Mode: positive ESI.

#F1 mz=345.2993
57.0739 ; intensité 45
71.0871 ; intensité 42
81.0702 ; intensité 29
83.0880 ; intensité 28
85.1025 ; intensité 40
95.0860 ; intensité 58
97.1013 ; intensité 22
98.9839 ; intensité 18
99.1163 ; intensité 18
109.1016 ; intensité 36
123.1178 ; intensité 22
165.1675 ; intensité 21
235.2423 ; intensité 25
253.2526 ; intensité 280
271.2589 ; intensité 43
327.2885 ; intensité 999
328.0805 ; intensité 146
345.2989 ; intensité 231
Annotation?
A weak lead: MG 17:0, C20H40O4, [M+H]+. Observed at 3.1 min.
Peak formulas, by exact mass: m/z 345.2989 C20H41O4+ (precursor); m/z 327.2885 C20H39O3+ (H2O lost); m/z 253.2526 C17H33O+ (C3H8O3 lost); m/z 95.0860 C7H11+

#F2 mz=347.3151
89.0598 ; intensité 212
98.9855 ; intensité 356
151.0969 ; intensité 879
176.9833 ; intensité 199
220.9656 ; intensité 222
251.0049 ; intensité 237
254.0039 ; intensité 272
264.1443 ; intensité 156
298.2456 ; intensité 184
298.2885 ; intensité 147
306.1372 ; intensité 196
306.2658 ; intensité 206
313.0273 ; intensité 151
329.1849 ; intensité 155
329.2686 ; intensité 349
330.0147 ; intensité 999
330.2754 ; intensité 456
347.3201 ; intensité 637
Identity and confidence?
Tentative composition C20H43O4+. A better scan would help confirm this. Observed at 2.7 min.

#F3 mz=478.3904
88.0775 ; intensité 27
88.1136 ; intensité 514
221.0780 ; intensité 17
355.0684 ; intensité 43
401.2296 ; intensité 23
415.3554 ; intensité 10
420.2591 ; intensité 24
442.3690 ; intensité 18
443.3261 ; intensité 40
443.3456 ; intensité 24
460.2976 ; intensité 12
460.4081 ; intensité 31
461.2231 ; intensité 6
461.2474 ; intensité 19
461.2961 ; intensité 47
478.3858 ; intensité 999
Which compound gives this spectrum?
The ion is C29H52NO4+. A better scan would help confirm this. Observed at 2.9 min.

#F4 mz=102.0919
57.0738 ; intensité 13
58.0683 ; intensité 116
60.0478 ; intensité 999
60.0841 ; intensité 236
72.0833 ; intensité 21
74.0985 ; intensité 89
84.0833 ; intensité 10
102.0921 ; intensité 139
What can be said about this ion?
Tentative composition C5H12NO+. Observed at 2.8 min.

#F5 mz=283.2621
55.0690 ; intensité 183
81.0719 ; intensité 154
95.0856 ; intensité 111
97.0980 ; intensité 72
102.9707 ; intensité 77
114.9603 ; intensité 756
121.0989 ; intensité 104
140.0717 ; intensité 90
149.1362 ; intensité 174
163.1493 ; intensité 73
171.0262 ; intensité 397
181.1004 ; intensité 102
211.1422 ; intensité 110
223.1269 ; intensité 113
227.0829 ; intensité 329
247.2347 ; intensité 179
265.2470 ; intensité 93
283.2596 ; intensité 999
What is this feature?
Low-mass fragments fit 95.0856 C7H11+. Observed at 3.1 min.

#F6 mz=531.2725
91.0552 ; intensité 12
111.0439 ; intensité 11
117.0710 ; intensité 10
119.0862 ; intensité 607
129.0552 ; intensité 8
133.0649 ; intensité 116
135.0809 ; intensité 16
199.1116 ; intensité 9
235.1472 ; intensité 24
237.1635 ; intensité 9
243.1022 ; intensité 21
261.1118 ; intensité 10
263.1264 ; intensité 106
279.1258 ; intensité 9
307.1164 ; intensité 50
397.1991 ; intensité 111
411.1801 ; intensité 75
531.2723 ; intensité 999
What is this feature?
Formula candidates: C33H39O6+ (90% of fragment height). If C33H39O6+: main product ions: 411.1801 C24H27O6+, 397.1991 C24H29O5+, 307.1164 C16H19O6+, 263.1264 C15H19O4+, 235.1472 C18H19+, 133.0649 C9H9O+, 119.0862 C9H11+. Observed at 2.7 min.

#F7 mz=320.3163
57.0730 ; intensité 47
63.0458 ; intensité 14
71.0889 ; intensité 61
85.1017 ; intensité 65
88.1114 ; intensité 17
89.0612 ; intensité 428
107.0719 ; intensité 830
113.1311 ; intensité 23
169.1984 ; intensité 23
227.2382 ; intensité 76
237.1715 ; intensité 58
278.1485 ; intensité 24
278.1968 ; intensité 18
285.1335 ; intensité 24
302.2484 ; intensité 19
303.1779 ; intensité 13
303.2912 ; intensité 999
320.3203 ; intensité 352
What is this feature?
Precursor loses NH3 to 303.2912. Low-mass fragments fit 85.1017 C6H13+. Observed at 2.8 min.

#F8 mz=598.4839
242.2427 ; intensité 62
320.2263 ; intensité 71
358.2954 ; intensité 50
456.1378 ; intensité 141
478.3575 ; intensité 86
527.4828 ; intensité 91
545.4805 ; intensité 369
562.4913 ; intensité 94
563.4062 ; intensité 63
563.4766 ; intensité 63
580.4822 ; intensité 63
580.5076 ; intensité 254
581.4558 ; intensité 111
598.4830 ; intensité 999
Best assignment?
Tentative composition C31H68NO9+. A better scan would help confirm this. Observed at 3.0 min.

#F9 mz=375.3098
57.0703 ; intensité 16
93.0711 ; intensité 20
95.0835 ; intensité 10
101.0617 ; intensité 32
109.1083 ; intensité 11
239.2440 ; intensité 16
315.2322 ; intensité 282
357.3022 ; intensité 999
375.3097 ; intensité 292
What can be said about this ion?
Formula candidates: C22H39N4O+ (72% of fragment height). If right, neutral C22H38N4O, [M+H]+. Observed at 2.5 min.

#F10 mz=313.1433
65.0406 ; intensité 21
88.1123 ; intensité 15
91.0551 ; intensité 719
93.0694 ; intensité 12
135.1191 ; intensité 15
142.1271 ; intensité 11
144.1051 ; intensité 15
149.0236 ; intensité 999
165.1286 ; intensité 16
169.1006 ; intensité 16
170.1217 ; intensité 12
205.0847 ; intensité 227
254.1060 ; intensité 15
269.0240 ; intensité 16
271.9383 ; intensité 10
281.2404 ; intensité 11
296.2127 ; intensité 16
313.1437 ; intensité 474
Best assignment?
Likely Benzyl butyl phthalate, CCCCOC(=O)c1ccccc1C(=O)OCc1ccccc1 or a close isomer (C19H20O4, [M+H]+). Observed at 2.9 min.
Possible structures for C19H20O4 [M+H]+ (probability): Benzyl butyl phthalate, CCCCOC(=O)c1ccccc1C(=O)OCc1ccccc1, p=45%; other, p=55%
Peak formulas, by exact mass: m/z 313.1437 C19H21O4+ (precursor); m/z 205.0847 C12H13O3+ (C7H8O lost); m/z 149.0236 C8H5O3+ (C11H16O lost); m/z 91.0551 C7H7+

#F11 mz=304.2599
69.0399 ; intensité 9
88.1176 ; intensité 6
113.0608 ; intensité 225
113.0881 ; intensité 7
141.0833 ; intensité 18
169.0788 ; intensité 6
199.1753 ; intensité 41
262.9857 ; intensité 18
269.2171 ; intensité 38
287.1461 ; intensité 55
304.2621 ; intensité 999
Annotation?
The ion is C18H35NNaO+. This ion alone may not settle the call. Observed at 2.7 min.

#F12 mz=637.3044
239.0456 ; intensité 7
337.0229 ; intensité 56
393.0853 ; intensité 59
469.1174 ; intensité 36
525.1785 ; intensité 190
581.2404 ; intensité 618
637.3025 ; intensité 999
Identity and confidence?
Tentative composition C33H51O8P2+. This ion alone may not settle the call. Observed at 2.5 min.
Peak formulas, by exact mass: m/z 637.3025 C33H51O8P2+ (precursor); m/z 581.2404 C29H43O8P2+ (C4H8 lost); m/z 525.1785 C25H35O8P2+ (C8H16 lost); m/z 469.1174 C21H27O8P2+ (C12H24 lost); m/z 393.0853 C15H23O8P2+; m/z 337.0229 C11H15O8P2+

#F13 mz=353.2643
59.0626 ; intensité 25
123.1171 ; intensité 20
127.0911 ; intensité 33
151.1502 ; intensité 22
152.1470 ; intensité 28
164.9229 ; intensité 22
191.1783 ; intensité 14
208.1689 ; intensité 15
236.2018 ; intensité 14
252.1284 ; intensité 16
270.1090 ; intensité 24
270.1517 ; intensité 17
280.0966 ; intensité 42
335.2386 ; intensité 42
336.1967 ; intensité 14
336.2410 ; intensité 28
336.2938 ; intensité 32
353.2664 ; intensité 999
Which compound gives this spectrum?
Tentative composition C19H38NaO4+. This ion alone may not settle the call. Observed at 2.8 min.

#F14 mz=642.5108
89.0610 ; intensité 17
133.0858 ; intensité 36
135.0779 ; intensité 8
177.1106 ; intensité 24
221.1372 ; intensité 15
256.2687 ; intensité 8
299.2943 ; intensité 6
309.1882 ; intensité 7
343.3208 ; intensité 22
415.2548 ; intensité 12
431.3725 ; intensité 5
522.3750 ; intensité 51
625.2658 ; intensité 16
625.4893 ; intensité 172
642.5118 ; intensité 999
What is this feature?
[M+NH4]+ of C33H68O10; a weak lead is CCCCCCCCCCCCCCCOCCOCCOCCOCCOCCOCCOCCOCCOCCO or something close to it. Observed at 2.8 min.
Possible structures for C33H68O10 [M+NH4]+ (probability): CCCCCCCCCCCCCCCOCCOCCOCCOCCOCCOCCOCCOCCOCCO, p=61%; other, p=39%
Peak formulas, by exact mass: m/z 642.5118 C33H72NO10+ (precursor); m/z 625.4893 C33H69O10+ (NH3 lost); m/z 415.2548 C18H39O10+; m/z 343.3208 C21H43O3+; m/z 221.1372 C10H21O5+; m/z 133.0858 C6H13O3+

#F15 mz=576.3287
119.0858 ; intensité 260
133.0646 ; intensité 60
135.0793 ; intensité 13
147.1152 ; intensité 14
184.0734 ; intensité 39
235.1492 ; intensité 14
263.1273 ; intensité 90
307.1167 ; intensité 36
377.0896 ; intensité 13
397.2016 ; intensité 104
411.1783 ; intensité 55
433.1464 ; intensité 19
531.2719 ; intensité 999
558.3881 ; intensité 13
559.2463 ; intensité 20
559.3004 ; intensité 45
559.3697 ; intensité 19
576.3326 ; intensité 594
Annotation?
Precursor loses C2H7N to 531.2719. Formula candidates: C28H51NO9P+ (77% of fragment height). If right, neutral C28H50NO9P, [M+H]+. If C28H51NO9P+: peaks explained: 559.3004 C28H48O9P+, 531.2719 C26H44O9P+, 411.1783 C17H32O9P+, 263.1273 C15H19O4+, 133.0646 C9H9O+, 119.0858 C9H11+. Observed at 2.8 min.

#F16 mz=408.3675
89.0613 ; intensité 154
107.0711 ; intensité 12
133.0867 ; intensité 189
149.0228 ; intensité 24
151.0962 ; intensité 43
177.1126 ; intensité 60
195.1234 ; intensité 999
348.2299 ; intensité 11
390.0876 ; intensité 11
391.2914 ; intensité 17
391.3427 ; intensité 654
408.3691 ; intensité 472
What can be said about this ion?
[M+NH4]+ of C22H46O5; a weak lead is 2-[2-[2-(2-tetradecoxyethoxy)ethoxy]ethoxy]ethanol, CCCCCCCCCCCCCCOCCOCCOCCOCCO or something close to it. Observed at 2.6 min.
Possible structures for C22H46O5 [M+NH4]+ (probability): 2-[2-[2-(2-tetradecoxyethoxy)ethoxy]ethoxy]ethanol, CCCCCCCCCCCCCCOCCOCCOCCOCCO, p=51%; other, p=49%
Peak formulas, by exact mass: m/z 408.3691 C22H50NO5+ (precursor); m/z 391.3427 C22H47O5+ (NH3 lost); m/z 195.1234 C8H19O5+; m/z 151.0962 C6H15O4+

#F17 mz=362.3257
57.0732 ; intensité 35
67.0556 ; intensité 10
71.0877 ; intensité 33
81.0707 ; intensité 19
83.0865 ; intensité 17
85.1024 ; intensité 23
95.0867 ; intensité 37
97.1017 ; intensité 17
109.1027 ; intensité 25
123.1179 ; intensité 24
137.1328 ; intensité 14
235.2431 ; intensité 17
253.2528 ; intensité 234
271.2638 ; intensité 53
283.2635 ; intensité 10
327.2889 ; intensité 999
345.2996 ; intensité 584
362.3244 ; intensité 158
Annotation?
Likely the lipid MG 17:0 (C20H40O4, [M+NH4]+). Observed at 3.1 min.
Peak formulas, by exact mass: m/z 362.3244 C20H44NO4+ (precursor); m/z 345.2996 C20H41O4+ (NH3 lost); m/z 327.2889 C20H39O3+ (H2O + NH3 lost); m/z 271.2638 C17H35O2+ (C3H9NO2 lost); m/z 253.2528 C17H33O+ (C3H11NO3 lost)

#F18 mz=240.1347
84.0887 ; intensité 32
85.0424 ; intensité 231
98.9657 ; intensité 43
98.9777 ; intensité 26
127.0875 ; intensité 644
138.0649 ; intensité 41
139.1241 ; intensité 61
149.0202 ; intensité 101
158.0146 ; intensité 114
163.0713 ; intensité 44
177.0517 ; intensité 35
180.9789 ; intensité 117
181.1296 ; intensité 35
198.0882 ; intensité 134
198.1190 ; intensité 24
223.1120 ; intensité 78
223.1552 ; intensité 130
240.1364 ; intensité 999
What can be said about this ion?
Precursor loses C3H6 to 198.0882. Low-mass fragments fit 127.0875 C6H11N2O+. Observed at 3.0 min.

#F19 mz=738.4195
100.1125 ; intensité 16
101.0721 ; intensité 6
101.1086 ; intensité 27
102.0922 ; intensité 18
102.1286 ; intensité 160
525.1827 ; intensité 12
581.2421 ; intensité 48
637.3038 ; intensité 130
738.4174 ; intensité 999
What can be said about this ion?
Low-mass fragments fit 102.1286 C6H16N+, 102.0922 C5H12NO+, 100.1125 C6H14N+. Observed at 2.7 min.

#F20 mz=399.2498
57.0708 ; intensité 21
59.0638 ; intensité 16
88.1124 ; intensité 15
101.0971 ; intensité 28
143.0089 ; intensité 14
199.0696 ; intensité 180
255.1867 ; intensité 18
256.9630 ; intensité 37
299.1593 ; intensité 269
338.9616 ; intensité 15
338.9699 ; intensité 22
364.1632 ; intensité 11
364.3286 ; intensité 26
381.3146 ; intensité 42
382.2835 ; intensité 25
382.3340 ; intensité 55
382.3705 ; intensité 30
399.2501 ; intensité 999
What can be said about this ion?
Tentatively Tri(butoxyethyl)phosphate, CCCCOCCOP(=O)(OCCOCCCC)OCCOCCCC (C18H39O7P, [M+H]+). Observed at 3.0 min.

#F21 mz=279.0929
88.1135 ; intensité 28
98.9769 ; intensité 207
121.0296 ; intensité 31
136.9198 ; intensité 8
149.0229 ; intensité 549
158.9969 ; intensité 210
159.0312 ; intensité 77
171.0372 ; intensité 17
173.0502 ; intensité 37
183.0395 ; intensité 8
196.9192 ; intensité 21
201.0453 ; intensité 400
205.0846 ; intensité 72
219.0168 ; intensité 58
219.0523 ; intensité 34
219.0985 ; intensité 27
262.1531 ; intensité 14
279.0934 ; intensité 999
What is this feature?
The ion is C18H16OP+. Observed at 2.9 min.

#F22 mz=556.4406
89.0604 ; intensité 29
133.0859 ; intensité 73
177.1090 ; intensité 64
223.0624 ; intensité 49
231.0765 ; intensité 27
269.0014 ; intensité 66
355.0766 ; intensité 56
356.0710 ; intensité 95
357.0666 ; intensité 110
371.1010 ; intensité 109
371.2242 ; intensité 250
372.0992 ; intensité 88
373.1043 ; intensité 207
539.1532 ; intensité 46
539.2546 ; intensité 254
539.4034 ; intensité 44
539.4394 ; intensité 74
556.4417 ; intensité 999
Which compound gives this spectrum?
Tentative composition C28H62NO9+. A better scan would help confirm this. Observed at 3.0 min.

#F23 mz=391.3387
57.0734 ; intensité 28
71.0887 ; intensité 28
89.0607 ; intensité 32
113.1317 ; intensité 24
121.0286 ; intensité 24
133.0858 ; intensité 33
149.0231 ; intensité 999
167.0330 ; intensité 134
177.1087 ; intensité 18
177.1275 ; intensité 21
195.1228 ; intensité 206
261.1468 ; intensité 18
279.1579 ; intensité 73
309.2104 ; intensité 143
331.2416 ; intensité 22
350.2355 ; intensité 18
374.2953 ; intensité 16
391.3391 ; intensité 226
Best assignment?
Tentative composition C22H47O5+. A better scan would help confirm this. Observed at 2.6 min.

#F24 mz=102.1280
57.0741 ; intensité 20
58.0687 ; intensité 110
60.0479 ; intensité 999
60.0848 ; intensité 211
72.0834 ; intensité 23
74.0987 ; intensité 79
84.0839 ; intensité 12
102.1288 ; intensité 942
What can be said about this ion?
Tentative composition C6H16N+. Observed at 3.0 min.

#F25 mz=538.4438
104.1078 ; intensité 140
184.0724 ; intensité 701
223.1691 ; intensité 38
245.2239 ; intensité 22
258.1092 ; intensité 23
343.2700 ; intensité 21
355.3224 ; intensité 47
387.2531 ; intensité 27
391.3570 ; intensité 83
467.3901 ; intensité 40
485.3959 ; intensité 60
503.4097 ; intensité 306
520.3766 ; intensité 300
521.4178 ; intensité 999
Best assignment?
Precursor loses NH3 to 521.4178, H2O + NH3 to 503.4097. Low-mass fragments fit 104.1078 C5H14NO+. Observed at 2.9 min.

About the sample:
Species: Homo sapiens
Run details: material: postmortem serum; clinical group: Sudden Infant Death Syndrome; method: positive mode
Data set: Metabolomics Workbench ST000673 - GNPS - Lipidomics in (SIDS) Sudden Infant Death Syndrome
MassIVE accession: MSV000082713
